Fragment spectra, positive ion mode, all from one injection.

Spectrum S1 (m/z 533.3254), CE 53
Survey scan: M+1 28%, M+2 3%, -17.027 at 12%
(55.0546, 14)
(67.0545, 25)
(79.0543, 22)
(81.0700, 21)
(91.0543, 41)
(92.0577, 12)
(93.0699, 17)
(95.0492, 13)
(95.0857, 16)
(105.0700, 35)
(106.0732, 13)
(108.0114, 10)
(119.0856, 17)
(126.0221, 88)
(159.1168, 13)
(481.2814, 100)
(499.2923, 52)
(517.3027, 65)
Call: Ion formula probably C26H49N2O7S+. Observed at 337 s.
Peak assignments: 159.1168 C12H15+; 126.0221 C2H8NO3S+; 119.0856 C9H11+; 108.0114 C2H6NO2S+; 105.0700 C8H9+; 95.0857 C7H11+; 95.0492 C6H7O+; 93.0699 C7H9+; 91.0543 C7H7+; 81.0700 C6H9+; 79.0543 C6H7+; 67.0545 C5H7+; 55.0546 C4H7+

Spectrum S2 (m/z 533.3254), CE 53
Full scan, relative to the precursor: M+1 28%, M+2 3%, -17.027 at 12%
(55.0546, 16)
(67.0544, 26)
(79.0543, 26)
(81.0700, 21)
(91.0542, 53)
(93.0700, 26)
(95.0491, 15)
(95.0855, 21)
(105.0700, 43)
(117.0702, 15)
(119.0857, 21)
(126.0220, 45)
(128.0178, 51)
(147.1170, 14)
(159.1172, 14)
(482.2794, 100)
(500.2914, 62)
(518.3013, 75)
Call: Ion formula probably C26H49N2O7S+. Observed at 338 s.
Peak assignments: 518.3013 C25H46N2O7S+•; 500.2914 C25H44N2O6S+•; 159.1172 C12H15+; 147.1170 C11H15+; 126.0220 C2H8NO3S+; 119.0857 C9H11+; 117.0702 C9H9+; 105.0700 C8H9+; 95.0855 C7H11+; 95.0491 C6H7O+; 93.0700 C7H9+; 91.0542 C7H7+; 81.0700 C6H9+; 79.0543 C6H7+; 67.0544 C5H7+; 55.0546 C4H7+

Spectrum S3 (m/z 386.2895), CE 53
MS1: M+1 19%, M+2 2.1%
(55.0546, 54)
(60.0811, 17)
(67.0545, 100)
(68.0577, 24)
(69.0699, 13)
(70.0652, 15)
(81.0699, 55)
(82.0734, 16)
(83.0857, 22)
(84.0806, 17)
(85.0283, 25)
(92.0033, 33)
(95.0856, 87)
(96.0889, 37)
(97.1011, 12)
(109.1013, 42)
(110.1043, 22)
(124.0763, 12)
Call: Ion formula C21H40NO5+; adduct and structure open. A better scan would help confirm this. Observed at 338 s.
Peak assignments: 124.0763 C7H10NO+; 109.1013 C8H13+; 97.1011 C7H13+; 95.0856 C7H11+; 85.0283 C4H5O2+; 84.0806 C5H10N+; 83.0857 C6H11+; 81.0699 C6H9+; 70.0652 C4H8N+; 69.0699 C5H9+; 67.0545 C5H7+; 60.0811 C3H10N+; 55.0546 C4H7+

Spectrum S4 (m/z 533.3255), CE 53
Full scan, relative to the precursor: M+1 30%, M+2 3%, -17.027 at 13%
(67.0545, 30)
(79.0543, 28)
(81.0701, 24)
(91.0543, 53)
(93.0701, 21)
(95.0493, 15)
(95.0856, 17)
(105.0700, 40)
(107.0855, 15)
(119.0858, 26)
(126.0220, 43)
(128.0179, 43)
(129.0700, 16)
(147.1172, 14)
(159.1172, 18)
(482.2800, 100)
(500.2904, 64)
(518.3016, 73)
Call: Tentatively Taurocholic acid, CC(CCC(=O)NCCS(=O)(=O)O)C1CCC2C3C(O)CC4CC(O)CCC4(C)C3CC(O)C12C or a related isomer (C26H45NO7S, [M+NH4]+). Observed at 341 s.
Peak assignments: 518.3016 C25H46N2O7S+•; 482.2800 C25H42N2O5S+•; 159.1172 C12H15+; 147.1172 C11H15+; 129.0700 C10H9+; 126.0220 C2H8NO3S+; 119.0858 C9H11+; 107.0855 C8H11+; 105.0700 C8H9+; 95.0856 C7H11+; 95.0493 C6H7O+; 93.0701 C7H9+; 91.0543 C7H7+; 81.0701 C6H9+; 79.0543 C6H7+; 67.0545 C5H7+

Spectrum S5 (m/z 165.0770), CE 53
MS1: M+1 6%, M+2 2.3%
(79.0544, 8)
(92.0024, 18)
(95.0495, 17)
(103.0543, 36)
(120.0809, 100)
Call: Ion formula probably C7H9N4O+. A better scan would help confirm this. Some main peaks are unassigned, so the spectrum may be mixed. Observed at 344 s.

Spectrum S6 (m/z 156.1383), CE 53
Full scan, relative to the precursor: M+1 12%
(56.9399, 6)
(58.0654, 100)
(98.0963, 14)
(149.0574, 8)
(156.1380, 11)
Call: C9H18NO+; most likely C9H17NO as [M+H]+. No structure assigned. Observed at 354 s.
Structure candidates for C9H17NO [M+H]+, most likely first: Triacetonamine, CC1(C)CC(=O)CC(C)(C)N1: 27%; something else: 73%
Peak assignments: 156.1380 C9H18NO+ (precursor); 98.0963 C6H12N+ (loss of C3H6O); 58.0654 C3H8N+ (loss of C6H10O)

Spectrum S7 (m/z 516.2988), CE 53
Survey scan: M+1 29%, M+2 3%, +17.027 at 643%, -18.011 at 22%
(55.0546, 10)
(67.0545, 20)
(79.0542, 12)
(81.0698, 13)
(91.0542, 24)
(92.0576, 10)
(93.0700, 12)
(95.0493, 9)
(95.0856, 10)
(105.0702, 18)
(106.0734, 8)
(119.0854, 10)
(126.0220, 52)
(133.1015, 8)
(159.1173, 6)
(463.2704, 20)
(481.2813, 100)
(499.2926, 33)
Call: Ion formula C26H46NO7S+; adduct and structure open. Observed at 357 s.

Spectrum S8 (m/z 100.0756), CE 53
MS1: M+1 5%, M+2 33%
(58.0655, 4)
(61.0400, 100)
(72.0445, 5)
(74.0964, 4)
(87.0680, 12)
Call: C5H10NO+; most likely C5H9NO as [M+H]+. No structure assigned. Some main peaks are unassigned, so the spectrum may be mixed. Observed at 357 s.

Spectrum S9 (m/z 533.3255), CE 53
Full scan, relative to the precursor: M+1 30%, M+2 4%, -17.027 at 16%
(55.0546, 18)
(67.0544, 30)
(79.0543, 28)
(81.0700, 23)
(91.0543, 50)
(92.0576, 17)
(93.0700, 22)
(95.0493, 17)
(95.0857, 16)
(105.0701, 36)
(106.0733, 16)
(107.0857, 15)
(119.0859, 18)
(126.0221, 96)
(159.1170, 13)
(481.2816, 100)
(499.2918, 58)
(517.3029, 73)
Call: Ion formula probably C26H49N2O7S+. Observed at 360 s.
Peak assignments: 159.1170 C12H15+; 126.0221 C2H8NO3S+; 119.0859 C9H11+; 107.0857 C8H11+; 105.0701 C8H9+; 95.0857 C7H11+; 95.0493 C6H7O+; 93.0700 C7H9+; 91.0543 C7H7+; 81.0700 C6H9+; 79.0543 C6H7+; 67.0544 C5H7+; 55.0546 C4H7+

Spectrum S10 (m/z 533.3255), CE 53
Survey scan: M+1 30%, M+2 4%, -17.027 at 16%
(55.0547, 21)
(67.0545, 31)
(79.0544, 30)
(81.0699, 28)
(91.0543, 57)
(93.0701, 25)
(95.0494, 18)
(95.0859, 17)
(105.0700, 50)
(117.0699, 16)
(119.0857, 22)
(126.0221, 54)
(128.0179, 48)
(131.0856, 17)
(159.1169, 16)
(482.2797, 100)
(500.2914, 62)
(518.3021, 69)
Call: Ion formula probably C26H49N2O7S+. Observed at 360 s.
Peak assignments: 518.3021 C25H46N2O7S+•; 500.2914 C25H44N2O6S+•; 159.1169 C12H15+; 131.0856 C10H11+; 126.0221 C2H8NO3S+; 119.0857 C9H11+; 117.0699 C9H9+; 105.0700 C8H9+; 95.0859 C7H11+; 95.0494 C6H7O+; 93.0701 C7H9+; 91.0543 C7H7+; 81.0699 C6H9+; 79.0544 C6H7+; 67.0545 C5H7+; 55.0547 C4H7+

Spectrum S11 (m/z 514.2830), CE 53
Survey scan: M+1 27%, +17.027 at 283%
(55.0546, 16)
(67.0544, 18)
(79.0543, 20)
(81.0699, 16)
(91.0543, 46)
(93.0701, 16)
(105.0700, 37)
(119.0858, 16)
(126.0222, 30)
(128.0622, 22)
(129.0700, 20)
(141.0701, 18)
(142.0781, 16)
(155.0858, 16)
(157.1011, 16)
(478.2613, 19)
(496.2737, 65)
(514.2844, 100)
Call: Ion formula probably C26H44NO7S+. Observed at 360 s.
Peak assignments: 514.2844 C26H44NO7S+ (precursor); 496.2737 C26H42NO6S+ (loss of H2O); 478.2613 C26H40NO5S+ (loss of 2 H2O); 157.1011 C12H13+; 155.0858 C12H11+; 142.0781 C11H10+•; 141.0701 C11H9+; 129.0700 C10H9+; 128.0622 C10H8+•; 126.0222 C2H8NO3S+; 119.0858 C9H11+; 105.0700 C8H9+; 93.0701 C7H9+; 91.0543 C7H7+; 81.0699 C6H9+; 79.0543 C6H7+; 67.0544 C5H7+; 55.0546 C4H7+

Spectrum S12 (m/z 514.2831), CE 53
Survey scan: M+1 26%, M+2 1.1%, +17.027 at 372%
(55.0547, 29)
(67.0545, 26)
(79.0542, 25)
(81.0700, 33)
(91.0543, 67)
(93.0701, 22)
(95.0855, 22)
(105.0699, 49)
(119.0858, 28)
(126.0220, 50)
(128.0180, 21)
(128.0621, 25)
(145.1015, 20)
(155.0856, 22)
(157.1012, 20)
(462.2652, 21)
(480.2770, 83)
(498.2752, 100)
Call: Ion formula probably C26H44NO7S+. A better scan would help confirm this. Observed at 363 s.
Peak assignments: 157.1012 C12H13+; 155.0856 C12H11+; 145.1015 C11H13+; 128.0621 C10H8+•; 126.0220 C2H8NO3S+; 119.0858 C9H11+; 105.0699 C8H9+; 95.0855 C7H11+; 93.0701 C7H9+; 91.0543 C7H7+; 81.0700 C6H9+; 79.0542 C6H7+; 67.0545 C5H7+; 55.0547 C4H7+

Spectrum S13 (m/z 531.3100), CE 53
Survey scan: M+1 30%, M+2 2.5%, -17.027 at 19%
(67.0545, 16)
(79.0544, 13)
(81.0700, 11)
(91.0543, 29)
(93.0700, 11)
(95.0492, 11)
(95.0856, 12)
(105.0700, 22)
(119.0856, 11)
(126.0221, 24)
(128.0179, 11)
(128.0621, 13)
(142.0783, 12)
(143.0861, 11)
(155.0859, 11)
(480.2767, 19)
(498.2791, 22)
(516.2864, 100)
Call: Ion formula probably C26H47N2O7S+. Another ion of the same compound would help confirm this. Observed at 367 s.
Peak assignments: 516.2864 C25H44N2O7S+•; 155.0859 C12H11+; 143.0861 C11H11+; 142.0783 C11H10+•; 128.0621 C10H8+•; 126.0221 C2H8NO3S+; 119.0856 C9H11+; 105.0700 C8H9+; 95.0856 C7H11+; 95.0492 C6H7O+; 93.0700 C7H9+; 91.0543 C7H7+; 81.0700 C6H9+; 79.0544 C6H7+; 67.0545 C5H7+

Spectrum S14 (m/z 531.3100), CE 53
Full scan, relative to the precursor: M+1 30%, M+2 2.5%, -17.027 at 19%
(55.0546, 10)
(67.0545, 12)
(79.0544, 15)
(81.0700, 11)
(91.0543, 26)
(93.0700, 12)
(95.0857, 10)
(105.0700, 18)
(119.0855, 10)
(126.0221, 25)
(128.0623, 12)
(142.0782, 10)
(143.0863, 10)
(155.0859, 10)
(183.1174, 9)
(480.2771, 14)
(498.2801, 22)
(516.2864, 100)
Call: Ion formula probably C26H47N2O7S+. Another ion of the same compound would help confirm this. Observed at 367 s.
Peak assignments: 516.2864 C25H44N2O7S+•; 183.1174 C14H15+; 155.0859 C12H11+; 143.0863 C11H11+; 142.0782 C11H10+•; 128.0623 C10H8+•; 126.0221 C2H8NO3S+; 119.0855 C9H11+; 105.0700 C8H9+; 95.0857 C7H11+; 93.0700 C7H9+; 91.0543 C7H7+; 81.0700 C6H9+; 79.0544 C6H7+; 67.0545 C5H7+; 55.0546 C4H7+

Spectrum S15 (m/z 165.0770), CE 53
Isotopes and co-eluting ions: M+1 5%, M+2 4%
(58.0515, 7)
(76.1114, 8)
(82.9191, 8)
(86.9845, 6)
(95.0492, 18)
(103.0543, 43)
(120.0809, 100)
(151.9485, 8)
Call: Ion formula C7H9N4O+; adduct and structure open. A better scan would help confirm this. Some main peaks are unassigned, so the spectrum may be mixed. Observed at 367 s.

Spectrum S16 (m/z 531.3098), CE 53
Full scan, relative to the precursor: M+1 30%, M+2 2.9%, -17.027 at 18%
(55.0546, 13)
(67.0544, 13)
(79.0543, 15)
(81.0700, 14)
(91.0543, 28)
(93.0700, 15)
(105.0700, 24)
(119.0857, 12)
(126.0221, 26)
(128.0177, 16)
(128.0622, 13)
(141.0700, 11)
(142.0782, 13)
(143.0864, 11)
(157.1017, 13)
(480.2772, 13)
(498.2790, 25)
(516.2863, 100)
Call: Formula candidates: C26H47N2O7S+ (score 0.64, explains 85%). The first would be C26H43NO7S as [M+NH4]+. Under C26H47N2O7S+: assigned ions: 157.1017 C12H13+, 143.0864 C11H11+, 141.0700 C11H9+, 126.0221 C2H8NO3S+, 119.0857 C9H11+, 105.0700 C8H9+, 93.0700 C7H9+, 91.0543 C7H7+, 81.0700 C6H9+, 79.0543 C6H7+, 67.0544 C5H7+, 55.0546 C4H7+. Observed at 370 s.

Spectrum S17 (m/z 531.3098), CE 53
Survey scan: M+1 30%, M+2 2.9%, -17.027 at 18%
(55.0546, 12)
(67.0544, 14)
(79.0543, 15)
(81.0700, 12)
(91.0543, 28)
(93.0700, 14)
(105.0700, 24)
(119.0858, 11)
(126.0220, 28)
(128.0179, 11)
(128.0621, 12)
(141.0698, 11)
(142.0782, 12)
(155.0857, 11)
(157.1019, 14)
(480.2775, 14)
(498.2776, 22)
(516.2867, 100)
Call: Ion formula probably C26H47N2O7S+. Another ion of the same compound would help confirm this. Observed at 370 s.
Peak assignments: 516.2867 C25H44N2O7S+•; 498.2776 C25H42N2O6S+•; 157.1019 C12H13+; 155.0857 C12H11+; 142.0782 C11H10+•; 141.0698 C11H9+; 128.0621 C10H8+•; 126.0220 C2H8NO3S+; 119.0858 C9H11+; 105.0700 C8H9+; 93.0700 C7H9+; 91.0543 C7H7+; 81.0700 C6H9+; 79.0543 C6H7+; 67.0544 C5H7+; 55.0546 C4H7+

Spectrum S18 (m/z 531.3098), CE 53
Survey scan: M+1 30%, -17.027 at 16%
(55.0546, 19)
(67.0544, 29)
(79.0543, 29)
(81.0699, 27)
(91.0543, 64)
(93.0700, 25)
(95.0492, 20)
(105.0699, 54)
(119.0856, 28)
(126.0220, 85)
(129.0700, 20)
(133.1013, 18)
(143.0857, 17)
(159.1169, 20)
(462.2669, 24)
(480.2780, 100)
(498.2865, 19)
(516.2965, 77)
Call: Ion formula probably C26H47N2O7S+. Another ion of the same compound would help confirm this. Observed at 373 s.
Peak assignments: 159.1169 C12H15+; 143.0857 C11H11+; 133.1013 C10H13+; 129.0700 C10H9+; 126.0220 C2H8NO3S+; 119.0856 C9H11+; 105.0699 C8H9+; 95.0492 C6H7O+; 93.0700 C7H9+; 91.0543 C7H7+; 81.0699 C6H9+; 79.0543 C6H7+; 67.0544 C5H7+; 55.0546 C4H7+

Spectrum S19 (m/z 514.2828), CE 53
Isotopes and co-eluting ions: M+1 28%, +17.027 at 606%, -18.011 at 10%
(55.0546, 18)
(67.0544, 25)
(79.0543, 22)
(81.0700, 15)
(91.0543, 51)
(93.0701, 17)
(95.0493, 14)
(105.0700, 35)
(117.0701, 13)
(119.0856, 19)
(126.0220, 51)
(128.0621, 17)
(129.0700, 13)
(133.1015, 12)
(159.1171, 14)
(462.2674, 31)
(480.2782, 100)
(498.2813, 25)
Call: Ion formula probably C26H44NO7S+. A better scan would help confirm this. Observed at 373 s.
Peak assignments: 159.1171 C12H15+; 133.1015 C10H13+; 129.0700 C10H9+; 128.0621 C10H8+•; 126.0220 C2H8NO3S+; 119.0856 C9H11+; 117.0701 C9H9+; 105.0700 C8H9+; 95.0493 C6H7O+; 93.0701 C7H9+; 91.0543 C7H7+; 81.0700 C6H9+; 79.0543 C6H7+; 67.0544 C5H7+; 55.0546 C4H7+

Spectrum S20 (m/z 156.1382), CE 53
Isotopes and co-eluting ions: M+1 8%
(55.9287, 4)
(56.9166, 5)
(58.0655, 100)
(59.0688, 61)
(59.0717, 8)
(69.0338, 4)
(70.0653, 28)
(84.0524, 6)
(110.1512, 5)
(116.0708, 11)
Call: [M+H]+ of C9H17NO, probably Triacetonamine, CC1(C)CC(=O)CC(C)(C)N1. Observed at 374 s.
Structure candidates for C9H17NO [M+H]+, most likely first: Triacetonamine, CC1(C)CC(=O)CC(C)(C)N1: 85%; something else: 15%
Peak assignments: 70.0653 C4H8N+ (loss of C5H10O); 58.0655 C3H8N+ (loss of C6H10O)

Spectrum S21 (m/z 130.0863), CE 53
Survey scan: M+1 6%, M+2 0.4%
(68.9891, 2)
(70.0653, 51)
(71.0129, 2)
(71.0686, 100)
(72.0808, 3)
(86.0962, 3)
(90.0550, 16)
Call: C6H12NO2+; most likely C6H11NO2 as [M+H]+. No structure assigned. Some main peaks are unassigned, so the spectrum may be mixed. Observed at 376 s.

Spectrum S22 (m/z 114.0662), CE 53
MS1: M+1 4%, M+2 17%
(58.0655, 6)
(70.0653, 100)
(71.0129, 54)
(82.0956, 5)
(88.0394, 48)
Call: C4H8N3O+; most likely C4H7N3O as [M+H]+. No structure assigned. Observed at 377 s.

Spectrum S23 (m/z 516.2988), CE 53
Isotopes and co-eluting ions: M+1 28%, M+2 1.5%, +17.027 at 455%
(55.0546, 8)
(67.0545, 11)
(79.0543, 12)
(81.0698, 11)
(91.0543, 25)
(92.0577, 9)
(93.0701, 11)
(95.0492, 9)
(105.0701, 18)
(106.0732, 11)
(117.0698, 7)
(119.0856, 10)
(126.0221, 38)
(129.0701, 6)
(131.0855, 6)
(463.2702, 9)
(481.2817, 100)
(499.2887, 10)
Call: Ion formula C26H46NO7S+; adduct and structure open. Observed at 379 s.
Peak assignments: 131.0855 C10H11+; 129.0701 C10H9+; 126.0221 C2H8NO3S+; 119.0856 C9H11+; 117.0698 C9H9+; 105.0701 C8H9+; 95.0492 C6H7O+; 93.0701 C7H9+; 91.0543 C7H7+; 81.0698 C6H9+; 79.0543 C6H7+; 67.0545 C5H7+; 55.0546 C4H7+

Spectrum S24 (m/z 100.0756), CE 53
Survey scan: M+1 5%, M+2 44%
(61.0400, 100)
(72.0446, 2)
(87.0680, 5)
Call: Ion formula probably C5H10NO+. Some main peaks are unassigned, so the spectrum may be mixed. Observed at 380 s.

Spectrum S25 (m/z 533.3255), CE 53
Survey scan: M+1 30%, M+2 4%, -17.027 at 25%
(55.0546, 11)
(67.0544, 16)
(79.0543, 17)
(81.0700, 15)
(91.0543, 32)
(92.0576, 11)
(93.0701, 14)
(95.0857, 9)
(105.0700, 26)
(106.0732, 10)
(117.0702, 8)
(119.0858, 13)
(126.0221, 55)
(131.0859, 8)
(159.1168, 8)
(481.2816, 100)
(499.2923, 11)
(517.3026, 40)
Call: Ion formula probably C26H49N2O7S+. Observed at 383 s.
Peak assignments: 159.1168 C12H15+; 131.0859 C10H11+; 126.0221 C2H8NO3S+; 119.0858 C9H11+; 117.0702 C9H9+; 105.0700 C8H9+; 95.0857 C7H11+; 93.0701 C7H9+; 91.0543 C7H7+; 81.0700 C6H9+; 79.0543 C6H7+; 67.0544 C5H7+; 55.0546 C4H7+

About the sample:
Organism or sample type: Mus musculus
Instrument: Thermo Q Exactive Orbitrap
Time: 4 h after injection
Treatment: vehicle (saline)
Material: duodenum intestinal content
Run details: treatment group: Vehicle; chromatography: HILIC; Merck SeQuant ZIC-HILIC (150 x 2.1 mm, 5 µm)
Project: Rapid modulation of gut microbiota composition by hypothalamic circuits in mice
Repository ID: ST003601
